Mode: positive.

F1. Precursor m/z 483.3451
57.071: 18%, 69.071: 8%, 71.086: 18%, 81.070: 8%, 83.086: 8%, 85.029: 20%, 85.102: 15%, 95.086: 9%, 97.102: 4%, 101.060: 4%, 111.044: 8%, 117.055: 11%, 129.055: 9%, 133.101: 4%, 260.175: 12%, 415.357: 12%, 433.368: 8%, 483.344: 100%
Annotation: Tentative composition C29H48NaO4+. Another ion of the same compound would help confirm this. Estimated probability 0.75. Retention 454 s.
Peak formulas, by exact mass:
  483.344 C29H48NaO4+ (precursor)
  133.101 C10H13+
  129.055 C6H9O3+
  117.055 C5H9O3+
  111.044 C6H7O2+
  101.060 C5H9O2+
  97.102 C7H13+
  95.086 C7H11+
  85.102 C6H13+
  85.029 C4H5O2+
  83.086 C6H11+
  81.070 C6H9+
  71.086 C5H11+
  69.071 C5H9+
  57.071 C4H9+

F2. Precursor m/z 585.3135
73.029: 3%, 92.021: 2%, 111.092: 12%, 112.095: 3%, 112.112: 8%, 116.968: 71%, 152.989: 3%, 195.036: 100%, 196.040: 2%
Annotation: Fragments with one fitting formula: 112.112 C7H14N+, 111.092 C6H11N2+. Retention 455 s.

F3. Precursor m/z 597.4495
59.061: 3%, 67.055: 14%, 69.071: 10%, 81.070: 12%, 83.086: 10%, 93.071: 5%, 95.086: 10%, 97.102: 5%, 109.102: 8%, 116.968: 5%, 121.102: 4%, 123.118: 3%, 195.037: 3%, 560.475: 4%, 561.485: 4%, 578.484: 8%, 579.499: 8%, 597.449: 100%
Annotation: Likely formula C36H62O5 ([M+Na]+, ion C36H62NaO5+). Another ion of the same compound would help confirm this. Estimated probability 0.82. Retention 463 s.
Peak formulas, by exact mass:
  597.449 C36H62NaO5+ (precursor)
  123.118 C9H15+
  121.102 C9H13+
  109.102 C8H13+
  97.102 C7H13+
  95.086 C7H11+
  93.071 C7H9+
  83.086 C6H11+
  81.070 C6H9+
  69.071 C5H9+
  67.055 C5H7+

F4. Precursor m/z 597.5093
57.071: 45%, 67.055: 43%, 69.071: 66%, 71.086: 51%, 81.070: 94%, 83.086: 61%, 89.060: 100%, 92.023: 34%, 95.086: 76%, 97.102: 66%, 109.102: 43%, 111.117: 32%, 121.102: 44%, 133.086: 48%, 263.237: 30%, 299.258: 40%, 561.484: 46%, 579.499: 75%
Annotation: Fragments with one fitting formula: 121.102 C9H13+, 111.117 C8H15+, 109.102 C8H13+, 97.102 C7H13+, 95.086 C7H11+, 89.060 C4H9O2+, 83.086 C6H11+, 81.070 C6H9+, 71.086 C5H11+, 69.071 C5H9+, 67.055 C5H7+. Commonly read as 89.060 (polyethylene glycol unit), though other structures fit. Retention 486 s.

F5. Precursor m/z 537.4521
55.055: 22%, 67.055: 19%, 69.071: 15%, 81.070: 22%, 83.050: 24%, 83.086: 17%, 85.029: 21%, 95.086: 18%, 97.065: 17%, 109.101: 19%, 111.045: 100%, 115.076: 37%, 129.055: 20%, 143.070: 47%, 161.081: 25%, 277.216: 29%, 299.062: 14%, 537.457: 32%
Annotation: Fragments with one fitting formula: 129.055 C6H9O3+, 115.076 C6H11O2+, 111.045 C6H7O2+, 109.101 C8H13+, 97.065 C6H9O+, 95.086 C7H11+, 85.029 C4H5O2+, 83.086 C6H11+, 83.050 C5H7O+, 81.070 C6H9+, 69.071 C5H9+, 67.055 C5H7+. Retention 487 s.

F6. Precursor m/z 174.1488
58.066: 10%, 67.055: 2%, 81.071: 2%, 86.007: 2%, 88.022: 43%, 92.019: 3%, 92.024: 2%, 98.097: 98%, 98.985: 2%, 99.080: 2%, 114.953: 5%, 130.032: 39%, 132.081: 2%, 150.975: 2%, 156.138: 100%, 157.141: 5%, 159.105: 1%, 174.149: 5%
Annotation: Ion formula C9H20NO2+; adduct and structure open. Estimated probability 1.00. Retention 487 s.
Candidates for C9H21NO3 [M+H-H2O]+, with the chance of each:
  30% Triisopropanolamine, CC(O)CN(CC(C)O)CC(C)O
  70% not listed
Peak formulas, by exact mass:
  174.149 C9H20NO2+ (precursor)
  156.138 C9H18NO+ (loss of H2O)
  98.097 C6H12N+ (loss of C3H8O2)
  58.066 C3H8N+ (loss of C6H12O2)

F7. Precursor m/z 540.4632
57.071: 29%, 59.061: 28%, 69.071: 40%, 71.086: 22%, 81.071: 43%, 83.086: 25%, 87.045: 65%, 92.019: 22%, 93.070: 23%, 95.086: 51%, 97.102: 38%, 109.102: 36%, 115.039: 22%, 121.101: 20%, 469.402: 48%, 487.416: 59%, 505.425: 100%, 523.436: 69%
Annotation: Fragments with one fitting formula: 121.101 C9H13+, 115.039 C5H7O3+, 109.102 C8H13+, 97.102 C7H13+, 95.086 C7H11+, 93.070 C7H9+, 87.045 C4H7O2+, 83.086 C6H11+, 81.071 C6H9+, 71.086 C5H11+, 59.061 C2H7N2+. Retention 500 s.

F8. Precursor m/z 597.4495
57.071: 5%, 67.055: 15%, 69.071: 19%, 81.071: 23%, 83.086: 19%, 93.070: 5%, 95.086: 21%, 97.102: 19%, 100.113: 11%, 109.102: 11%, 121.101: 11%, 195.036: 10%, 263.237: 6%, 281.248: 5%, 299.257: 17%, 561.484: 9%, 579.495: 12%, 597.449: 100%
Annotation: Tentative composition C36H62NaO5+. Another ion of the same compound would help confirm this. Estimated probability 0.70. Retention 503 s.
Peak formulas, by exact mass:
  597.449 C36H62NaO5+ (precursor)
  281.248 C18H33O2+
  263.237 C18H31O+
  121.101 C9H13+
  109.102 C8H13+
  97.102 C7H13+
  95.086 C7H11+
  93.070 C7H9+
  83.086 C6H11+
  81.071 C6H9+
  69.071 C5H9+
  67.055 C5H7+
  57.071 C4H9+

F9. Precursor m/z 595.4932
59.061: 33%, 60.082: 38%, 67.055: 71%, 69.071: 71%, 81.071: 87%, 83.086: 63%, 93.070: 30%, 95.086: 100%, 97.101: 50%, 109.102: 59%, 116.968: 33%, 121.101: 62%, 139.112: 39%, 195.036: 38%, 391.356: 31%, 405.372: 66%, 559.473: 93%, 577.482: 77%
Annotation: Likely formula C36H66O6 ([M+H]+, ion C36H67O6+). Estimated probability 0.87. Retention 505 s.
Peak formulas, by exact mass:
  559.473 C36H63O4+ (loss of 2 H2O)
  139.112 C9H15O+
  121.101 C9H13+
  109.102 C8H13+
  97.101 C7H13+
  95.086 C7H11+
  93.070 C7H9+
  83.086 C6H11+
  81.071 C6H9+
  69.071 C5H9+
  67.055 C5H7+

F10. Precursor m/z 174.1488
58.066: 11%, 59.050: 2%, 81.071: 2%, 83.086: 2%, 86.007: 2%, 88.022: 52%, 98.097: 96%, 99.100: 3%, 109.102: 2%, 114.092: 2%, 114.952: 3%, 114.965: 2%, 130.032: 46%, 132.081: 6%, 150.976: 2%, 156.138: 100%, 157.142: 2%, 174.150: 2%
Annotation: Ion formula C9H20NO2+; adduct and structure open. Estimated probability 1.00. Retention 517 s.
Candidates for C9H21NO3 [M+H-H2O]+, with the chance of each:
  30% Triisopropanolamine, CC(O)CN(CC(C)O)CC(C)O
  70% not listed
Peak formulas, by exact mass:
  174.150 C9H20NO2+ (precursor)
  156.138 C9H18NO+ (loss of H2O)
  98.097 C6H12N+ (loss of C3H8O2)
  58.066 C3H8N+ (loss of C6H12O2)

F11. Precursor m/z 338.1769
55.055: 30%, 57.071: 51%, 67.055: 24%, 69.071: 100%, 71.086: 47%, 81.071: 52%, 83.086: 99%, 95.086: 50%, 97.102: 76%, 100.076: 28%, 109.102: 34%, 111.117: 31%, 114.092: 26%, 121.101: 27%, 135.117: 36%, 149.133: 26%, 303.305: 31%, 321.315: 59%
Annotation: Fragments with one fitting formula: 135.117 C10H15+, 121.101 C9H13+, 114.092 C6H12NO+, 111.117 C8H15+, 109.102 C8H13+, 100.076 C5H10NO+, 97.102 C7H13+, 95.086 C7H11+, 83.086 C6H11+, 81.071 C6H9+, 71.086 C5H11+. Retention 519 s.

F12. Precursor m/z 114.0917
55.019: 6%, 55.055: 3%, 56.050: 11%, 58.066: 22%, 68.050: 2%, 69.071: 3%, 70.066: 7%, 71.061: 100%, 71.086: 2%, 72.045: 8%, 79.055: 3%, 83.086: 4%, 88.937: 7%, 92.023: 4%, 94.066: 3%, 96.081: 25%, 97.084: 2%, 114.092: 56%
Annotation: Likely formula C6H11NO ([M+H]+, ion C6H12NO+). Retention 544 s.

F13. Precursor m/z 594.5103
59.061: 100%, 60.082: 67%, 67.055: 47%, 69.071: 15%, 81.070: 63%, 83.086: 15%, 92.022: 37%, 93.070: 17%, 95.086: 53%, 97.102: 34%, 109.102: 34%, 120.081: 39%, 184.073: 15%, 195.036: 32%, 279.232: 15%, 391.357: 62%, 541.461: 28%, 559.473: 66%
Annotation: Fragments with one fitting formula: 120.081 C8H10N+, 109.102 C8H13+, 97.102 C7H13+, 95.086 C7H11+, 93.070 C7H9+, 83.086 C6H11+, 81.070 C6H9+, 69.071 C5H9+, 67.055 C5H7+. Commonly read as 120.081 (phenylalanine immonium), though other structures fit. Retention 544 s.

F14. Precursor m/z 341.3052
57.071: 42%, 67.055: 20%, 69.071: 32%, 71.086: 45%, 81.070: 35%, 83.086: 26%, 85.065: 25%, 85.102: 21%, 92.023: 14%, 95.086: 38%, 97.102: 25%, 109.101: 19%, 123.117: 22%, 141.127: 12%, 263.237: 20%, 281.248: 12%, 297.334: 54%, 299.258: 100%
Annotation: Likely formula C21H40O3 ([M+H]+, ion C21H41O3+). Estimated probability 0.90. Retention 562 s.
Peak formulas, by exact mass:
  281.248 C18H33O2+ (loss of C3H8O)
  141.127 C9H17O+
  123.117 C9H15+
  109.101 C8H13+
  97.102 C7H13+
  95.086 C7H11+
  85.102 C6H13+
  85.065 C5H9O+
  83.086 C6H11+
  81.070 C6H9+
  71.086 C5H11+
  69.071 C5H9+
  67.055 C5H7+
  57.071 C4H9+

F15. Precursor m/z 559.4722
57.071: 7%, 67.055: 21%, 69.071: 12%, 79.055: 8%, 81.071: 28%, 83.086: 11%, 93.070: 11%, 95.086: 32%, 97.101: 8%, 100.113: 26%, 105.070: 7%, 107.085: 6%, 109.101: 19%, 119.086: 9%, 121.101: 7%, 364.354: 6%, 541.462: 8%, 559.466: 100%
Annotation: Fragments with one fitting formula: 121.101 C9H13+, 119.086 C9H11+, 109.101 C8H13+, 105.070 C8H9+, 100.113 C6H14N+, 97.101 C7H13+, 95.086 C7H11+, 93.070 C7H9+, 83.086 C6H11+, 81.071 C6H9+, 79.055 C6H7+, 67.055 C5H7+, 57.071 C4H9+. Retention 566 s.

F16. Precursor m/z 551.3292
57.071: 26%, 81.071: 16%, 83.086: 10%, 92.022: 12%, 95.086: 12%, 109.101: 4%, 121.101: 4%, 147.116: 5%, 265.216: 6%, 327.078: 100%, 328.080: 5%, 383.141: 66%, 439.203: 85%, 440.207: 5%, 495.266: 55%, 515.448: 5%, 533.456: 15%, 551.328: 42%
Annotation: Ion formula C34H48O4P+; adduct and structure open. Retention 585 s.

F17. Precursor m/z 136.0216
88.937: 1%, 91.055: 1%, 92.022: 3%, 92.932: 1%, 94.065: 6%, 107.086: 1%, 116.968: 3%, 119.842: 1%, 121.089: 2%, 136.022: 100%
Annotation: No confident match or formula. Retention 598 s.

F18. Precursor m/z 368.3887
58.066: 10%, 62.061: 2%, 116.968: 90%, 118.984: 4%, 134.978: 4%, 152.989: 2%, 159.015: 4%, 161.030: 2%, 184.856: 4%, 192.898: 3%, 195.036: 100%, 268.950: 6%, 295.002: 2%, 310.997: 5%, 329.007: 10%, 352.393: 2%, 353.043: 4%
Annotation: Ion formula C24H50NO+; adduct and structure open. This scan alone may not settle the call. Much of the strong signal is not assigned to this ion. Retention 599 s.

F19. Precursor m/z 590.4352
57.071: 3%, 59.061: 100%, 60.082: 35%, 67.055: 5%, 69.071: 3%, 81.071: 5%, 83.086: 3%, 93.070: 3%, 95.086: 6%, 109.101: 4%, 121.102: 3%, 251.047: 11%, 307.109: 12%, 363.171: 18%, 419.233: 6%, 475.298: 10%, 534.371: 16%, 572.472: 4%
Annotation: Fragments with one fitting formula: 95.086 C7H11+, 81.071 C6H9+. Retention 599 s.

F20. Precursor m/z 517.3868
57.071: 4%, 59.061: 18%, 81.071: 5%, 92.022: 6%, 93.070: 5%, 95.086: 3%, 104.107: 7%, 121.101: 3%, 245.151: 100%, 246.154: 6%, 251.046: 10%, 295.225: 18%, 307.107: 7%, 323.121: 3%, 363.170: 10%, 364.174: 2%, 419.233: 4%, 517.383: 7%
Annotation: Fragments with one fitting formula: 104.107 C5H14NO+, 93.070 C7H9+. Retention 603 s.

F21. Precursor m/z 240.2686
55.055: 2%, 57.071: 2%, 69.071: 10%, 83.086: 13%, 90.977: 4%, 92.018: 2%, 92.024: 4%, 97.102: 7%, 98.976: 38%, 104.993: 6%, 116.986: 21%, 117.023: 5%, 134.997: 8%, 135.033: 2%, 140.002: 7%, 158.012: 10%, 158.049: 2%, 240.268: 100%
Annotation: Tentative composition C16H34N+. The call may need more than this one scan. Retention 605 s.

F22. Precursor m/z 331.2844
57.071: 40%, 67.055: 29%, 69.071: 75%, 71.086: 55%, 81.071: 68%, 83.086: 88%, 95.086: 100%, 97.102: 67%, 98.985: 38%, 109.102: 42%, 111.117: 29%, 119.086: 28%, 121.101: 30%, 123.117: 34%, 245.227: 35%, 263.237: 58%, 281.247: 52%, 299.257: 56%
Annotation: Tentatively methyl 10,18-dihydroxyoctadecanoate, COC(=O)CCCCCCCCC(O)CCCCCCCCO or a related isomer (C19H38O4, [M+H]+). Likely class: Fatty Acyls. Estimated probability 0.50. Retention 608 s.
Candidates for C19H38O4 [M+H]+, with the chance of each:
  18% methyl 9,18-dihydroxyoctadecanoate, COC(=O)CCCCCCCC(O)CCCCCCCCCO
  16% methyl 10,18-dihydroxyoctadecanoate, COC(=O)CCCCCCCCC(O)CCCCCCCCO
  4% methyl 9,10-dihydroxyoctadecanoate, CCCCCCCCC(O)C(O)CCCCCCCC(=O)OC
  62% not listed
Peak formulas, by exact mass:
  245.227 C18H29+ (loss of CH10O4)
  123.117 C9H15+
  121.101 C9H13+
  119.086 C9H11+
  111.117 C8H15+
  109.102 C8H13+
  97.102 C7H13+
  95.086 C7H11+
  83.086 C6H11+
  81.071 C6H9+
  71.086 C5H11+
  69.071 C5H9+
  67.055 C5H7+
  57.071 C4H9+

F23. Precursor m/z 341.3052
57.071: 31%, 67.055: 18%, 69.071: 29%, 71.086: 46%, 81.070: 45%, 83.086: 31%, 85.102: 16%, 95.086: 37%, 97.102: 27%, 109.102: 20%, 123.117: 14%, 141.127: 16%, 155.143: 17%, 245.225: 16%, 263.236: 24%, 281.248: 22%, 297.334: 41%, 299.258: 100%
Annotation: Likely formula C21H40O3 ([M+H]+, ion C21H41O3+). Estimated probability 0.91. Retention 610 s.
Peak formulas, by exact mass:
  281.248 C18H33O2+ (loss of C3H8O)
  141.127 C9H17O+
  123.117 C9H15+
  109.102 C8H13+
  97.102 C7H13+
  95.086 C7H11+
  85.102 C6H13+
  83.086 C6H11+
  81.070 C6H9+
  71.086 C5H11+
  69.071 C5H9+
  67.055 C5H7+
  57.071 C4H9+

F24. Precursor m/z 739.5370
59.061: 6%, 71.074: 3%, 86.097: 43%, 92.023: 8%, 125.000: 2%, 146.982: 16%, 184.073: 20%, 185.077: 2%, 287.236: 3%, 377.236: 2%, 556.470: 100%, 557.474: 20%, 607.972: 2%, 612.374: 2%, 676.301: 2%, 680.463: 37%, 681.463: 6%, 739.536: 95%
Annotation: Ion formula C39H77N2NaO7P+; adduct and structure open. Retention 611 s.

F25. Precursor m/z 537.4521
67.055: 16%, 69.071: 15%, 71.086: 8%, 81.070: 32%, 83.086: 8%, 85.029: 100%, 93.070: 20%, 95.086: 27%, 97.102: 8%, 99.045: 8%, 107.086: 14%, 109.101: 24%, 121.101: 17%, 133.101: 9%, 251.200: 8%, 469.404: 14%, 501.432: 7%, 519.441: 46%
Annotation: Tentative composition C33H61O5+. Estimated probability 0.53. Retention 612 s.
Peak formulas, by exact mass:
  501.432 C33H57O3+ (loss of 2 H2O)
  133.101 C10H13+
  121.101 C9H13+
  109.101 C8H13+
  107.086 C8H11+
  99.045 C5H7O2+
  97.102 C7H13+
  95.086 C7H11+
  93.070 C7H9+
  85.029 C4H5O2+
  83.086 C6H11+
  81.070 C6H9+
  71.086 C5H11+
  69.071 C5H9+
  67.055 C5H7+

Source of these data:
Source: Homo sapiens
Instrument: Q-Exactive MS
Study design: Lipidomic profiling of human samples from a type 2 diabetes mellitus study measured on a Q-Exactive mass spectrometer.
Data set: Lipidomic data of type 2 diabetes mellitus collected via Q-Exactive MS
Tags: metabolomics
MassIVE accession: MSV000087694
